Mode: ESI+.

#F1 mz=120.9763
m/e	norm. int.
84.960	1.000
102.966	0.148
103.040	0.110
Reads as inorganic or metal-containing ion. A better scan would help confirm this. (p = 0.76). Retention time: 0.9 min.

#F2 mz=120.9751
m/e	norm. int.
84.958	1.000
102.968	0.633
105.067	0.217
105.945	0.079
Reads as inorganic or metal-containing ion. A better scan would help confirm this. (p = 0.78). Retention time: 0.9 min.

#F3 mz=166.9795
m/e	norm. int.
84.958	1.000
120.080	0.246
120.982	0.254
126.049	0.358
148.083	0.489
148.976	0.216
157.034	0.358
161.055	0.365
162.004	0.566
Reads as inorganic or metal-containing ion. A better scan would help confirm this. (p = 0.68). Retention time: 1.2 min.

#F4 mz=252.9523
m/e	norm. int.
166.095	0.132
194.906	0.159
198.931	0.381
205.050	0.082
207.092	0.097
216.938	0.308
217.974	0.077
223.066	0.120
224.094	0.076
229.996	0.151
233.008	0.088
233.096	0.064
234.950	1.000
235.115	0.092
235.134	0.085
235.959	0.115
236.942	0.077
Reads as inorganic or metal-containing ion. A better scan would help confirm this. (p = 0.78). Retention time: 1.0 min.

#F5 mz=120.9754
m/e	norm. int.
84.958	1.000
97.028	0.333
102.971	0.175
Reads as inorganic or metal-containing ion. (p = 0.80). Retention time: 1.0 min.

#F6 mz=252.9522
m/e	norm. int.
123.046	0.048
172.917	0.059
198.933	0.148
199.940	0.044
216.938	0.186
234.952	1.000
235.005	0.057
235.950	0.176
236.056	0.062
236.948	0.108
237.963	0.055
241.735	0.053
Reads as inorganic or metal-containing ion. (p = 0.80). Retention time: 1.2 min.

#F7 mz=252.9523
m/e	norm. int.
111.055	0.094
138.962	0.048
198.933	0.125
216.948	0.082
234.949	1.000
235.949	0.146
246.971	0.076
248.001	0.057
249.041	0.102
Reads as inorganic or metal-containing ion. (p = 0.80). Retention time: 1.3 min.

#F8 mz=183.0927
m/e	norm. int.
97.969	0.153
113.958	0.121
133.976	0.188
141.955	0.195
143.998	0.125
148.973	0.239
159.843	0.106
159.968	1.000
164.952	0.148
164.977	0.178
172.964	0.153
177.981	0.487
Reads as inorganic or metal-containing ion. A better scan would help confirm this. (p = 0.73). Retention time: 1.2 min.

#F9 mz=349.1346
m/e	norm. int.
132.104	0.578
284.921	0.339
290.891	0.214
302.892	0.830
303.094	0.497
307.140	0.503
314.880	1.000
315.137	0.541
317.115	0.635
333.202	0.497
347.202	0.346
Precursor loses C2H6O to 303.094. By mass alone: 132.104 C6H14NO2+. Retention time: 1.2 min.

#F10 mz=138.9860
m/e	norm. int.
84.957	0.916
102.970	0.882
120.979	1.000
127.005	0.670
Reads as inorganic or metal-containing ion. A better scan would help confirm this. (p = 0.78). Retention time: 1.0 min.

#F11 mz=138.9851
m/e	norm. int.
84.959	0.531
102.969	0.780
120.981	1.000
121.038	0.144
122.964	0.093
Reads as inorganic or metal-containing ion. A better scan would help confirm this. (p = 0.74). Retention time: 1.1 min.

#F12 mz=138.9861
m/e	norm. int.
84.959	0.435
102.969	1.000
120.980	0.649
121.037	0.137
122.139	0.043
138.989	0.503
Reads as inorganic or metal-containing ion. A better scan would help confirm this. (p = 0.72). Retention time: 0.9 min.

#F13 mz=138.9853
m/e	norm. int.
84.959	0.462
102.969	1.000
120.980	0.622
Reads as inorganic or metal-containing ion. A better scan would help confirm this. (p = 0.75). Retention time: 0.9 min.

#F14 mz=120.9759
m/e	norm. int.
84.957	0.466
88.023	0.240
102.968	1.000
Reads as inorganic or metal-containing ion. A better scan would help confirm this. (p = 0.78). Retention time: 1.0 min.

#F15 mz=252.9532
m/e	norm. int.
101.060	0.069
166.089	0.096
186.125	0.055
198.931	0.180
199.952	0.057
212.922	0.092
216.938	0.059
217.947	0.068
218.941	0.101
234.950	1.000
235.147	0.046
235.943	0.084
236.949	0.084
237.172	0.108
Reads as inorganic or metal-containing ion. (p = 0.80). Retention time: 1.0 min.

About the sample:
Organism: Homo sapiens
MS platform: maXis
Material: facial skin swab
Extract: ethanol-water 1:1
Method: C18 reverse phase, ESI positive, maXis
Clinical group: healthy
Dataset: Shiseido skin samples
Keywords: skin, beauty products
